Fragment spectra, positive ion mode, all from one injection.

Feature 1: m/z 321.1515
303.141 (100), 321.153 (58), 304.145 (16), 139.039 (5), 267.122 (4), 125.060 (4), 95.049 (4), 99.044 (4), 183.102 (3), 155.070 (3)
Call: Neutral losses: H2O to 303.141. Small ions: 139.039 C7H7O3+. Formula candidates: C18H25O3S+ (score 0.30, explains 84%). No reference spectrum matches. tR 1.3 min.

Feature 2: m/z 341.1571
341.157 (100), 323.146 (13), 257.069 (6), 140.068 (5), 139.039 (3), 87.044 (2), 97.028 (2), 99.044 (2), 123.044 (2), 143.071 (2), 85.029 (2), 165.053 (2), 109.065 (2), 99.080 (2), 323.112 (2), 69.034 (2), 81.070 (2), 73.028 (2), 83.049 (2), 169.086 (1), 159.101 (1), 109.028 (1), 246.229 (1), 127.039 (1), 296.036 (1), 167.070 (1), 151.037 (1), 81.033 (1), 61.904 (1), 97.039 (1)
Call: Neutral losses: H2O to 323.146. Small ions: 143.071 C7H11O3+, 97.039 C4H5N2O+, 87.044 C4H7O2+, 85.029 C4H5O2+, 83.049 C5H7O+, 81.070 C6H9+, 73.028 C3H5O2+, 69.034 C4H5O+. No confident formula. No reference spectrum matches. tR 1.4 min.

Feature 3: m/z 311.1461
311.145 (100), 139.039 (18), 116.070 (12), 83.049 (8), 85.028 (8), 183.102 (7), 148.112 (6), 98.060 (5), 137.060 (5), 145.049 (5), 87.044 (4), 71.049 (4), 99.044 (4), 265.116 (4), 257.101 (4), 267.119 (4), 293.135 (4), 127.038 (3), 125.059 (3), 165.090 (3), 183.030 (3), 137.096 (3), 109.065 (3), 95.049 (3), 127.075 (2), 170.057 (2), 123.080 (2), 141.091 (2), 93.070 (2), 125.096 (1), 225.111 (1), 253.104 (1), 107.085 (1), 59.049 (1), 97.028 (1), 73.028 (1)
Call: Tentative composition C14H24NaO6+. A better scan would help confirm this. tR 1.4 min.
Peaks:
- 59.049 = C3H7O+
- 71.049 = C4H7O+
- 73.028 = C3H5O2+
- 83.049 = C5H7O+
- 85.028 = C4H5O2+
- 87.044 = C4H7O2+
- 93.070 = C7H9+
- 95.049 = C6H7O+
- 97.028 = C5H5O2+
- 99.044 = C5H7O2+
- 107.085 = C8H11+
- 109.065 = C7H9O+
- 125.059 = C7H9O2+ loss of C7H15NaO4
- 127.038 = C6H7O3+ loss of C8H17NaO3
- 127.075 = C7H11O2+ loss of C7H13NaO4
- 137.060 = C8H9O2+ loss of C6H15NaO4
- 137.096 = C9H13O+ loss of C5H11NaO5
- 139.039 = C7H7O3+ loss of C7H17NaO3
- 141.091 = C8H13O2+ loss of C6H11NaO4
- 145.049 = C6H9O4+ loss of C8H15NaO2
- 165.090 = C10H13O2+ loss of C4H11NaO4
- 170.057 = C8H10O4+•
- 183.102 = C10H15O3+ loss of C4H9NaO3
- 253.104 = C11H18NaO5+ loss of C3H6O
- 267.119 = C12H20NaO5+ loss of C2H4O
- 293.135 = C14H22NaO5+ loss of H2O
- 311.145 = C14H24NaO6+ (precursor)

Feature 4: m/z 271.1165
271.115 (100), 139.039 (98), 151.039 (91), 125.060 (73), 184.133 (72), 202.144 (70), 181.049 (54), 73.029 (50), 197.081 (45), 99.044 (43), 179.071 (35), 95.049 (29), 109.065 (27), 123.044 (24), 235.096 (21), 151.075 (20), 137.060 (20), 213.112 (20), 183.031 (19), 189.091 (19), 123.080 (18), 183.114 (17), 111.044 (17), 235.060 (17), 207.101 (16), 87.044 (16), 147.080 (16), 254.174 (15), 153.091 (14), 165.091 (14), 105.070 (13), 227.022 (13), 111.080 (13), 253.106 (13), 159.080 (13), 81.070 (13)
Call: Tentative composition C11H20NaO6+. Another ion of the same compound would help confirm this. tR 1.4 min.
Peaks:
- 73.029 = C3H5O2+ loss of C8H15NaO4
- 81.070 = C6H9+ loss of C5H11NaO6
- 87.044 = C4H7O2+ loss of C7H13NaO4
- 95.049 = C6H7O+ loss of C5H13NaO5
- 99.044 = C5H7O2+ loss of C6H13NaO4
- 105.070 = C8H9+ loss of C3H11NaO6
- 109.065 = C7H9O+ loss of C4H11NaO5
- 111.044 = C6H7O2+ loss of C5H13NaO4
- 111.080 = C7H11O+ loss of C4H9NaO5
- 123.044 = C7H7O2+ loss of C4H13NaO4
- 125.060 = C7H9O2+ loss of C4H11NaO4
- 137.060 = C8H9O2+ loss of C3H11NaO4
- 139.039 = C7H7O3+ loss of C4H13NaO3
- 147.080 = C10H11O+ loss of CH9NaO5
- 151.039 = C8H7O3+ loss of C3H13NaO3
- 151.075 = C9H11O2+ loss of C2H9NaO4
- 153.091 = C9H13O2+ loss of C2H7NaO4
- 165.091 = C10H13O2+ loss of CH7NaO4
- 179.071 = C10H11O3+ loss of CH9NaO3
- 197.081 = C10H13O4+ loss of CH7NaO2
- 213.112 = C11H17O4+ loss of H3NaO2
- 253.106 = C11H18NaO5+ loss of H2O
- 271.115 = C11H20NaO6+ (precursor)

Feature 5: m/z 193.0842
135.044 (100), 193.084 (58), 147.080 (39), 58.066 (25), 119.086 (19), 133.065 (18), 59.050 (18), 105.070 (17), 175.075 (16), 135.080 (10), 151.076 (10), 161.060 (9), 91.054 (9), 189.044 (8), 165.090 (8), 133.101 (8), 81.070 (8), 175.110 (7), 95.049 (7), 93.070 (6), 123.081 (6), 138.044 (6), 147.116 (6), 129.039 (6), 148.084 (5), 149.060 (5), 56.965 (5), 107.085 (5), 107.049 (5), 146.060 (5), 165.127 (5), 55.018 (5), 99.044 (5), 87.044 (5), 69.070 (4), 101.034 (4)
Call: Tentative composition C9H14NaO3+. This spectrum alone may not be enough to confirm it. tR 1.4 min.

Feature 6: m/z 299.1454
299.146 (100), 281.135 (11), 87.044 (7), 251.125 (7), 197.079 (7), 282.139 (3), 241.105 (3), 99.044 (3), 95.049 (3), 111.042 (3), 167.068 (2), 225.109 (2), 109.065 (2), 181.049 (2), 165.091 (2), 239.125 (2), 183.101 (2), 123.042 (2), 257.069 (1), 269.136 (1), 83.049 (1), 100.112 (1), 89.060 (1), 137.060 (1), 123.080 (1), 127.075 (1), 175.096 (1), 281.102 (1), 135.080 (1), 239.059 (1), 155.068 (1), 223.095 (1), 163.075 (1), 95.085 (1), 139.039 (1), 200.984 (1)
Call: Ion C13H24NaO6+, likely [M+Na]+ of C13H24O6; structure open. A better scan would help confirm this. tR 1.4 min.
Peaks:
- 83.049 = C5H7O+
- 87.044 = C4H7O2+
- 89.060 = C4H9O2+
- 95.049 = C6H7O+
- 95.085 = C7H11+
- 99.044 = C5H7O2+
- 109.065 = C7H9O+ loss of C6H15NaO5
- 111.042 = C4H8NaO2+ loss of C9H16O4
- 123.042 = C5H8NaO2+ loss of C8H16O4
- 127.075 = C7H11O2+ loss of C6H13NaO4
- 137.060 = C8H9O2+ loss of C5H15NaO4
- 139.039 = C7H7O3+ loss of C6H17NaO3
- 155.068 = C6H12NaO3+ loss of C7H12O3
- 163.075 = C10H11O2+ loss of C3H13NaO4
- 165.091 = C10H13O2+ loss of C3H11NaO4
- 167.068 = C7H12NaO3+ loss of C6H12O3
- 175.096 = C8H15O4+ loss of C5H9NaO2
- 183.101 = C10H15O3+ loss of C3H9NaO3
- 197.079 = C8H14NaO4+ loss of C5H10O2
- 223.095 = C10H16NaO4+ loss of C3H8O2
- 225.109 = C10H18NaO4+ loss of C3H6O2
- 239.125 = C11H20NaO4+ loss of C2H4O2
- 241.105 = C10H18NaO5+ loss of C3H6O
- 251.125 = C12H20NaO4+ loss of CH4O2
- 269.136 = C12H22NaO5+ loss of CH2O
- 281.135 = C13H22NaO5+ loss of H2O
- 299.146 = C13H24NaO6+ (precursor)

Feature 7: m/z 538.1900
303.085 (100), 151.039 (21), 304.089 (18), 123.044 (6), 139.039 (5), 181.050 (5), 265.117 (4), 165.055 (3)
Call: Formula candidates: C23H33NNaO12+ (score 0.58, explains 100%). The first would be C23H33NO12 as [M+Na]+. Assuming C23H33NNaO12+: main product ions: 181.050 C9H9O4+, 151.039 C8H7O3+, 139.039 C7H7O3+, 123.044 C7H7O2+. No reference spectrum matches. tR 1.4 min.

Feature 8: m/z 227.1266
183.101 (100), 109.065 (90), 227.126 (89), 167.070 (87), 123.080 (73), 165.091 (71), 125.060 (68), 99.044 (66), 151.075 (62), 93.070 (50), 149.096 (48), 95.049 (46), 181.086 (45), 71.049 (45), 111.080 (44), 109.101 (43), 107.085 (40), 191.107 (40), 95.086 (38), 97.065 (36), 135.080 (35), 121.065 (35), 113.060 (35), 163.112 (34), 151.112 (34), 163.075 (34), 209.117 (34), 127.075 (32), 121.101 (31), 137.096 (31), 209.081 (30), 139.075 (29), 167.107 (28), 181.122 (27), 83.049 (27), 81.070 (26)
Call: Neutral losses: 2 H2O to 191.107, C2H6O to 181.086, CH2O2 + H2O to 163.112, C5H8O4 to 95.086. Formula candidates: C12H19O4+ (score 0.90, explains 100%). Assuming C12H19O4+: peaks explained: 209.117 C12H17O3+, 191.107 C12H15O2+, 183.101 C10H15O3+, 181.122 C11H17O2+, 181.086 C10H13O3+, 167.107 C10H15O2+, 167.070 C9H11O3+, 165.091 C10H13O2+, 163.112 C11H15O+, 163.075 C10H11O2+, 151.112 C10H15O+, 151.075 C9H11O2+, 139.075 C8H11O2+, 137.096 C9H13O+, 127.075 C7H11O2+, 125.060 C7H9O2+, 121.065 C8H9O+, 113.060 C6H9O2+, 111.080 C7H11O+, 109.101 C8H13+, 109.065 C7H9O+, 107.085 C8H11+, 99.044 C5H7O2+, 97.065 C6H9O+, 95.086 C7H11+, 95.049 C6H7O+, 93.070 C7H9+, 83.049 C5H7O+, 81.070 C6H9+, 71.049 C4H7O+. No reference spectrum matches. tR 1.4 min.

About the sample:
Sample origin: Homo sapiens
Mass spectrometer: Q Exactive
This injection: extract: ethanol-water (9:1); material: oral cavity swab; time: day 1; method: C18 reverse phase, positive ESI, Q Exactive
